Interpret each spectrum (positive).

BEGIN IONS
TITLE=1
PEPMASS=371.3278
89.0411 2
93.0698 2
111.0805 3
137.0538 2
169.0983 1
170.0683 1
177.1633 2
179.0598 1
183.1005 1
196.8918 1
212.2434 2
216.1100 1
233.1196 2
245.1002 1
253.1564 1
258.1446 2
267.9999 2
268.2637 100 C17H34NO+
269.2672 11
270.1033 1
270.2664 3
298.1790 1
309.2434 2
313.1426 1
323.6953 1
325.1703 1
329.1527 1
336.2110 2
341.7407 2
349.7493 2
369.2512 3
369.3443 1
371.3244 10 C21H43N2O3+ precursor
END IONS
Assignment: Ion formula probably C21H43N2O3+. (p = 0.77). Observed at 5.2 min.

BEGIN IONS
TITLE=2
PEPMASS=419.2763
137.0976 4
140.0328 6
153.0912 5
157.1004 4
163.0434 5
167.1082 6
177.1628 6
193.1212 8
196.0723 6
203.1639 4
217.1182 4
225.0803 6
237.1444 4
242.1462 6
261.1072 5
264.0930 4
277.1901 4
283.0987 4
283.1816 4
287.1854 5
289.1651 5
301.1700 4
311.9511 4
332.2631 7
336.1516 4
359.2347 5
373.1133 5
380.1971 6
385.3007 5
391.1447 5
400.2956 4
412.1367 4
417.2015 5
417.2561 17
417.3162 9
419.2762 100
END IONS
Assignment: Fragments with one fitting formula: 157.1004 C12H13+, 153.0912 C9H13O2+. Observed at 5.2 min.

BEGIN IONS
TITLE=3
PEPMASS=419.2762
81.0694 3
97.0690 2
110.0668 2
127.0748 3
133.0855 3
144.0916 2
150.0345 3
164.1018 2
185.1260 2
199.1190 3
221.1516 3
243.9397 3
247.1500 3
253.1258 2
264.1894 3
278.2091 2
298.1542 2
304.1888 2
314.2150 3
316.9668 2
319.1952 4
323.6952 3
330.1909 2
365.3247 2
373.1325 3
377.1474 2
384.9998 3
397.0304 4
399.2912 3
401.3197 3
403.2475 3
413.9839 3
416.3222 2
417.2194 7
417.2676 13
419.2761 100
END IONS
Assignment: Fragments with one fitting formula: 133.0855 C6H13O3+, 127.0748 C7H11O2+, 81.0694 C6H9+. Observed at 5.3 min.

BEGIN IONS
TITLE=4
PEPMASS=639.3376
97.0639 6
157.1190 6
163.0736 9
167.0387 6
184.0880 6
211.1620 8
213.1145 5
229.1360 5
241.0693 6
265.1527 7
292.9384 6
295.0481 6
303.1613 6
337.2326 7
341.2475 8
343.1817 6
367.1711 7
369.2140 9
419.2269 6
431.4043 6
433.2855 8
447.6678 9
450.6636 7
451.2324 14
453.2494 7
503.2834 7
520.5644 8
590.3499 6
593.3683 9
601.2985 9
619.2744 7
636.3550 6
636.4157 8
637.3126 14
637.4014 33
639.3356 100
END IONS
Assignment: Ion formula probably C31H52NaO12+. A better scan would help confirm this. Observed at 5.3 min.

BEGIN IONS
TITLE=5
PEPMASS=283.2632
79.0541 12 C6H7+
83.0843 21 C6H11+
85.1030 15
95.0867 20
97.0645 16 C6H9O+
97.1018 24 C7H13+
99.1157 18 C7H15+
101.0592 18 C5H9O2+
109.1009 19 C8H13+
111.0780 22
111.1168 13 C8H15+
115.0743 30 C6H11O2+
121.0993 29
129.0914 18 C7H13O2+
135.1163 17 C10H15+
139.1125 42
149.1315 31 C11H17+
151.1500 12
153.1272 60 C10H17O+
163.1475 19
164.1535 13
167.1430 15 C11H19O+
171.1396 20
177.1629 23
181.1609 19
185.1532 14 C11H21O2+ (C7H14 lost)
195.1736 21 C13H23O+ (C5H12O lost)
199.1667 14
205.1927 12
209.1921 11
223.2041 17 C15H27O+ (C3H8O lost)
247.2415 77 C18H31+ (2 H2O lost)
248.2483 18
265.2531 100
266.2527 21
283.2638 14 C18H35O2+ precursor
END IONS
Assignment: The ion is C18H35O2+. A better scan would help confirm this. (p = 0.97). Observed at 5.3 min.

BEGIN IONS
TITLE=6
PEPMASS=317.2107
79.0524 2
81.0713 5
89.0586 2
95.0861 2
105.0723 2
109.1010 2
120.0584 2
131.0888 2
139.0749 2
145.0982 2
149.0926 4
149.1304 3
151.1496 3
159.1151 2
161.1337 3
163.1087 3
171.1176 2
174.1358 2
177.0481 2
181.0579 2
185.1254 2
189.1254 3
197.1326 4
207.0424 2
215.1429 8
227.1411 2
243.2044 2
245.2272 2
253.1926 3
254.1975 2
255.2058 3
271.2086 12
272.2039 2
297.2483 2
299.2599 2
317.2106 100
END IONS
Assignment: The ion is C20H29O3+. Observed at 5.3 min.

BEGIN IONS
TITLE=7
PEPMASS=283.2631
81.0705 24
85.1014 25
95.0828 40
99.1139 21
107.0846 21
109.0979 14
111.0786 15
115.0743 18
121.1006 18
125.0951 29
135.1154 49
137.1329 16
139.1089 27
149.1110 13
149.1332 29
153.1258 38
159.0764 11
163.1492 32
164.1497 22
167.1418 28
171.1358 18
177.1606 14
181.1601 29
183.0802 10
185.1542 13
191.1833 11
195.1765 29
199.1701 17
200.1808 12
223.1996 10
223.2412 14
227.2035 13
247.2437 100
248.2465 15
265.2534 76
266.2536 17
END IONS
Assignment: The ion is C18H35O2+. Observed at 5.3 min.

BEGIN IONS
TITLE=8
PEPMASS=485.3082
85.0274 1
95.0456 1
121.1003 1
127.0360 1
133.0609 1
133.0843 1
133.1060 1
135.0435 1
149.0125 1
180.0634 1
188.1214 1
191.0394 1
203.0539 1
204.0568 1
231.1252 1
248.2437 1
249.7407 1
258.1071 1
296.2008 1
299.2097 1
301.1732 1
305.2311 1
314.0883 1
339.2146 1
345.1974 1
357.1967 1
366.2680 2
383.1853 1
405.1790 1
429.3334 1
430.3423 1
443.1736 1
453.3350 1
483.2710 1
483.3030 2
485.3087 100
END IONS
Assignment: Ion formula probably C24H46NaO8+. Another ion of the same compound would help confirm this. Observed at 5.3 min.

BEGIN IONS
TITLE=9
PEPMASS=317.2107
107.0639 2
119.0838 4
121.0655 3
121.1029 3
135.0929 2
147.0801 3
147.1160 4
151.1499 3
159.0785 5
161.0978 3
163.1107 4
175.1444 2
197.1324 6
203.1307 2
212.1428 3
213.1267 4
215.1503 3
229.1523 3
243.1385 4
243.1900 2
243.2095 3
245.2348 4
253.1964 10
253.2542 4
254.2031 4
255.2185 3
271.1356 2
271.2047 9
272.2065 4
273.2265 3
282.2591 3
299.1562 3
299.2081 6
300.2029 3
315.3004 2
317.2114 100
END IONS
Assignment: The ion is C20H29O3+. Observed at 5.3 min.

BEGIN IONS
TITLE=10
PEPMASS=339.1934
95.0872 10
99.0449 6
129.0659 6
151.0933 5
173.1305 6
197.0728 6
211.1464 5
219.0224 5
225.1668 5
235.1200 7
241.1075 5
268.0738 5
293.1557 5
297.1859 5
316.1027 9
321.1826 100 C20H26NaO2+ (H2O lost)
322.1942 5
322.7003 5
323.1363 5
323.1973 6
337.1062 18
337.1714 10
337.2336 9
339.1926 87 C20H28NaO3+ precursor
END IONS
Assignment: Likely formula C20H28O3 ([M+Na]+, ion C20H28NaO3+). Likely class: Prenol lipids. (p = 0.87). Observed at 5.3 min.
Possible structures for C20H28O3 [M+Na]+ (probability): 39% CC(C)(O)c1ccc2c(c1)CCC1C(C)(C(=O)O)CCCC21C | 10% CC(C)c1ccc2c(c1)C(O)CC1C(C)(C(=O)O)CCCC21C | 51% other

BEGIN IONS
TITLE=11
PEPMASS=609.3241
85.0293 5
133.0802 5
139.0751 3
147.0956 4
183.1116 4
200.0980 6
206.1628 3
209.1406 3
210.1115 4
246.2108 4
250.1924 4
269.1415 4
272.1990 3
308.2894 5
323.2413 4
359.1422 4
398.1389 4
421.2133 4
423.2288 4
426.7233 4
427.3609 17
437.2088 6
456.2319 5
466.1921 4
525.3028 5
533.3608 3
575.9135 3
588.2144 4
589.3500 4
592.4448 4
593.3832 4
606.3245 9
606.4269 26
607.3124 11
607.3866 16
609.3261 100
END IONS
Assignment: Ion formula probably C30H50NaO11+. Another ion of the same compound would help confirm this. Observed at 5.4 min.

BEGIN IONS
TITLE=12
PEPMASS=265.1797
89.0631 5
121.1021 5
122.0288 6
122.0682 5
125.0235 27 C6H5O3+
129.0531 7
139.0418 17
153.1230 7
159.0825 5
165.1308 5
177.0890 8
178.0931 5
195.1020 100 C11H15O3+ (C5H10 lost)
196.1012 19
197.1327 5 C15H17+ (CH8O3 lost)
197.8383 5
205.0179 5
209.1197 8
212.0274 5
219.1660 6
221.1098 6
244.1179 8
247.1608 8
248.1484 8
END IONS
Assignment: Ion formula probably C16H25O3+. (p = 0.70). Observed at 5.4 min.
Possible structures for C16H24O3 [M+H]+ (probability): 13% pentyl 4-butoxybenzoate, CCCCCOC(=O)c1ccc(OCCCC)cc1 | 87% other

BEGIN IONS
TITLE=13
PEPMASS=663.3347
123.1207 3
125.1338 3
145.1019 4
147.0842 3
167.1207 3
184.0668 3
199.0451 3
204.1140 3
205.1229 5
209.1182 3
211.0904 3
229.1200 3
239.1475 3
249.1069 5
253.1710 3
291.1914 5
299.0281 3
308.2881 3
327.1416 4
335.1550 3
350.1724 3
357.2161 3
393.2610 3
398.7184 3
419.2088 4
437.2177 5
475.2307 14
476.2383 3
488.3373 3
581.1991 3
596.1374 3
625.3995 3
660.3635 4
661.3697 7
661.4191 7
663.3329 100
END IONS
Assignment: Ion formula probably C33H52NaO12+. A better scan would help confirm this. Observed at 5.4 min.

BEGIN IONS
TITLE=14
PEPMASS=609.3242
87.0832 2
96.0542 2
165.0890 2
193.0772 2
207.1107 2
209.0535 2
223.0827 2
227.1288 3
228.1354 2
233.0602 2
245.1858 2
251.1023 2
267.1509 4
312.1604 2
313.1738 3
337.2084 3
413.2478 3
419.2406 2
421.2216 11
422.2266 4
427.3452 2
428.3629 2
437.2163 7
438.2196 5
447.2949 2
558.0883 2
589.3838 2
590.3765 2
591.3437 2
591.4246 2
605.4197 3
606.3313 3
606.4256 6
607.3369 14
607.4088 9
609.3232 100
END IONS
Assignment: Ion formula probably C30H50NaO11+. Another ion of the same compound would help confirm this. Observed at 5.4 min.

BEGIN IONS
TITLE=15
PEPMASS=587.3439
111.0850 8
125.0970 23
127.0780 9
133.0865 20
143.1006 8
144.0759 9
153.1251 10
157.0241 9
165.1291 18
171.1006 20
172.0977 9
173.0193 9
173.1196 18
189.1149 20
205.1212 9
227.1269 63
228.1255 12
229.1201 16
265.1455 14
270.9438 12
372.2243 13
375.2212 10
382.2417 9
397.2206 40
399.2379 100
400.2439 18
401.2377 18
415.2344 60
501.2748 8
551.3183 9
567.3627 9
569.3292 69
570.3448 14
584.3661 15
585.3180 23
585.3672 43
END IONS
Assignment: Ion formula probably C30H51O11+. A better scan would help confirm this. Observed at 5.4 min.

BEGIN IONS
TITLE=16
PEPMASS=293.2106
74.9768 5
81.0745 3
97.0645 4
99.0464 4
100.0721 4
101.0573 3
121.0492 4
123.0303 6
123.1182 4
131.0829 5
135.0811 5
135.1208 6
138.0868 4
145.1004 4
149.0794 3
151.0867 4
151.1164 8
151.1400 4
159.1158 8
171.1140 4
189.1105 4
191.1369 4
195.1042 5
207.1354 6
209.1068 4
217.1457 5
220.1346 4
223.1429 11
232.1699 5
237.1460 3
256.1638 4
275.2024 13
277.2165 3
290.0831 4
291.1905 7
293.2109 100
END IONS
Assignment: The ion is C18H29O3+. A better scan would help confirm this. Observed at 5.4 min.
